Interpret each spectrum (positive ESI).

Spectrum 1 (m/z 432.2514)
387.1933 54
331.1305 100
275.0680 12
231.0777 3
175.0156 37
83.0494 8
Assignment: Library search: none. Formula candidates: C21H39NO6P+, score 0.55. Top candidate: [M+H]+ of C21H38NO6P. If C21H39NO6P+: assigned ions: 387.1933 C19H32O6P+, 331.1305 C15H24O6P+, 275.0680 C11H16O6P+, 175.0156 C6H8O4P+, 83.0494 C5H7O+. Mass differences fit C2H7N to 387.1933. Eluted at 14.4 min.

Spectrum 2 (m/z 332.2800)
279.2316 100 C18H31O2+ (loss of 2 H2O + NH3)
261.2218 22 C18H29O+ (loss of H9NO3)
243.2117 7 C18H27+ (loss of H11NO4)
187.1332 6 C10H19O3+ (loss of C8H19NO)
183.1372 8
169.1214 7
167.1444 8
165.1269 7 C11H17O+ (loss of C7H21NO3)
153.1277 24 C10H17O+ (loss of C8H21NO3)
151.1486 6 C11H19+ (loss of C7H19NO4)
149.1324 23 C11H17+ (loss of C7H21NO4)
149.0601 9
147.1169 6 C11H15+ (loss of C7H23NO4)
145.1221 22 C8H17O2+ (loss of C10H21NO2)
140.9310 5
135.1167 36 C10H15+ (loss of C8H23NO4)
133.1010 21 C10H13+ (loss of C8H25NO4)
131.0850 8 C10H11+
127.1118 26 C8H15O+
123.1167 12 C9H15+
121.1014 11 C9H13+
119.0852 9 C9H11+
113.0962 50 C7H13O+
109.1014 55 C8H13+
107.0858 10 C8H11+
105.0701 7 C8H9+
95.0856 58 C7H11+
93.0702 12 C7H9+
91.0544 9 C7H7+
88.0677 6
85.1012 34 C6H13+
83.0858 9 C6H11+
81.0700 68 C6H9+
79.0546 6 C6H7+
Assignment: Likely formula C18H34O4 ([M+NH4]+, ion C18H38NO4+). Eluted at 15.6 min.

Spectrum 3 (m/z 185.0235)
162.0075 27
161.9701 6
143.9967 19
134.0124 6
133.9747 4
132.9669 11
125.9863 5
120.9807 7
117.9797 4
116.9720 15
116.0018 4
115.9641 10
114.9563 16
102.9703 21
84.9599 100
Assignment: Likely calcium adduct ion: CaC5H9N2O3+. Eluted at 15.5 min.

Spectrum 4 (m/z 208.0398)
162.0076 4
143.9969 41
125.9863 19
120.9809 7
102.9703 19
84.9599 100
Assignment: Likely calcium adduct ion: CaC7H10N3O2+. Eluted at 15.0 min.

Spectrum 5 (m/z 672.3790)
475.2878 100 C28H43O4S+ (loss of C6H15NO6)
395.3300 22 C28H43O+
377.3205 36 C28H41+
351.1626 7 C19H27O4S+
331.2856 7 C19H39O4+
313.2733 20 C19H37O3+
283.2428 10 C21H31+
253.1947 4
239.2380 4
187.1487 17 C14H19+
163.0599 4
159.1178 3
121.1014 4
109.1013 7 C8H13+
107.0855 4 C8H11+
95.0857 4 C7H11+
83.0857 3
Assignment: Ion formula probably C34H58NO10S+. Eluted at 16.1 min.

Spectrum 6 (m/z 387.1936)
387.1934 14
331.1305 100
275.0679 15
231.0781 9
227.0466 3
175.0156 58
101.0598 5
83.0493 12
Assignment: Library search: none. Formula candidates: C19H32O6P+, score 0.55; C24H28NaO3+, score 0.09. If C19H32O6P+: fragment formulas: 331.1305 C15H24O6P+, 275.0679 C11H16O6P+, 231.0781 C10H16O4P+, 175.0156 C6H8O4P+, 101.0598 C5H9O2+, 83.0493 C5H7O+. Mass differences fit C4H8 to 331.1305. Eluted at 14.4 min.

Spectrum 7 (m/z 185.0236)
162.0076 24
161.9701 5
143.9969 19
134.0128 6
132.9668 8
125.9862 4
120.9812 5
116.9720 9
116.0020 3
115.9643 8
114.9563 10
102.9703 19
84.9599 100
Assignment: Likely calcium adduct ion: CaC5H9N2O3+. Eluted at 14.7 min.

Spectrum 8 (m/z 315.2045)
315.2045 100 C17H28N2NaO2+ precursor
229.1675 13 C13H22N2Na+ (loss of C4H6O2)
190.1205 12 C10H17NNaO+ (loss of C7H11NO)
150.1275 1 C10H16N+ (loss of C7H12NNaO2)
109.0263 2 C4H6NaO2+
83.0856 4 C6H11+
Assignment: Likely formula C17H28N2O2 ([M+Na]+, ion C17H28N2NaO2+). Eluted at 14.5 min.
Possible structures for C17H28N2O2 [M+Na]+ (probability): 14% N-cyclohexyl-N-(cyclohexylcarbamoyl)-2-methylprop-2-enamide, C=C(C)C(=O)N(C(=O)NC1CCCCC1)C1CCCCC1 | 9% (N,N'-dicyclohexylcarbamimidoyl) 2-methylprop-2-enoate, C=C(C)C(=O)OC(=NC1CCCCC1)NC1CCCCC1 | 77% none of these

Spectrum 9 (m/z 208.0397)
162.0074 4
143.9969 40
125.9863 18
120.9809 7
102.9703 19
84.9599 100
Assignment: Likely calcium adduct ion: CaC7H10N3O2+. Eluted at 14.3 min.

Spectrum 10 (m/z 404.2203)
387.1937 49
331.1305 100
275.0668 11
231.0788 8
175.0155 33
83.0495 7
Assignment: Reads as metal adduct ion. Eluted at 14.4 min.

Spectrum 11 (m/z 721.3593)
721.3637 11 C36H58NaO11S+ precursor
623.3932 100 C36H56NaO7+ (loss of H2O4S)
297.2202 4
203.0527 88
Assignment: Ion formula probably C36H58NaO11S+. Eluted at 15.6 min.

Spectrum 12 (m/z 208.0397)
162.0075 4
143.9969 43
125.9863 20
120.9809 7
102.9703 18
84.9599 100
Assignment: Likely calcium adduct ion: CaC7H10N3O2+. Eluted at 15.7 min.

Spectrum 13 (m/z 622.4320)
425.3415 100 C29H45O2+ (loss of C6H15NO6)
407.3299 74
389.3183 6
335.4016 8
323.2375 8 C23H31O+
309.2199 42
307.2413 6 C23H31+
304.2276 6 C19H30NO2+
299.2009 34 C20H27O2+
295.2052 12 C21H27O+
285.1835 7
267.2113 25 C20H27+
159.0808 10 C11H11O+
157.1016 10 C12H13+
109.1015 7 C8H13+
95.0857 7 C7H11+
83.0856 7 C6H11+
81.0701 6 C6H9+
79.0548 6 C6H7+
Assignment: Ion formula probably C35H60NO8+. Eluted at 15.9 min.

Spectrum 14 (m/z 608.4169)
459.5497 6
411.3264 93 C28H43O2+ (loss of C6H15NO6)
395.3312 10 C28H43O+
393.3152 100
375.3054 20
327.2309 5 C22H31O2+
309.2197 9
295.2058 62 C21H27O+
285.2143 6
285.1850 55 C19H25O2+
281.2263 18 C21H29+
281.1897 28 C20H25O+
271.1693 5 C18H23O2+
267.2112 30 C20H27+
263.1787 7 C20H23+
251.1797 6 C19H23+
223.1471 5
183.1184 10
171.1166 7 C13H15+
169.1014 10 C13H13+
163.0607 7 C6H11O5+
159.0803 7 C11H11O+
157.1018 6 C12H13+
155.0859 6 C12H11+
145.1005 7 C11H13+
123.1173 6 C9H15+
109.1012 6 C8H13+
107.0857 7 C8H11+
96.1306 4
95.0849 4 C7H11+
93.0697 5 C7H9+
83.0858 8 C6H11+
81.0702 7 C6H9+
Assignment: Ion formula probably C34H58NO8+. Eluted at 15.0 min.

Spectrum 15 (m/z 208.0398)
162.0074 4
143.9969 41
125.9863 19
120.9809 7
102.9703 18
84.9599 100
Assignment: Likely calcium adduct ion: CaC7H10N3O2+. Eluted at 15.4 min.

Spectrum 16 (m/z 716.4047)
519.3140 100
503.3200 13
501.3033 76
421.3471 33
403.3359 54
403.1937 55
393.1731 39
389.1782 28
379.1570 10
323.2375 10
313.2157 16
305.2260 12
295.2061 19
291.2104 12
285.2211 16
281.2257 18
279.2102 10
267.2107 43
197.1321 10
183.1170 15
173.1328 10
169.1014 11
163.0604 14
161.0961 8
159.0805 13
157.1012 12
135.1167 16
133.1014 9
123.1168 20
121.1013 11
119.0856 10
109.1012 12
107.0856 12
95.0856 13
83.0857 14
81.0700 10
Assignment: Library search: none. No formula scored well. Small ions: 173.1328 C13H17+, 169.1014 C13H13+, 163.0604 C6H11O5+, 157.1012 C12H13+, 135.1167 C10H15+, 133.1014 C10H13+, 123.1168 C9H15+, 121.1013 C9H13+, 119.0856 C9H11+, 109.1012 C8H13+, 107.0856 C8H11+, 95.0856 C7H11+, 83.0857 C6H11+, 81.0700 C6H9+. Eluted at 15.7 min.

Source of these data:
Organism or sample type: Fusarium culmorum
MS platform: Q-Exactive
Study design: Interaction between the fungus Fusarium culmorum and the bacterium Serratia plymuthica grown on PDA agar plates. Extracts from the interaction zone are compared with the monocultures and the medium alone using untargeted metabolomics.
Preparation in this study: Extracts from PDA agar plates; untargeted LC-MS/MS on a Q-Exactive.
Treatment: monoculture
Medium: PDA agar
Project: Fusarium - Serratia Interaction
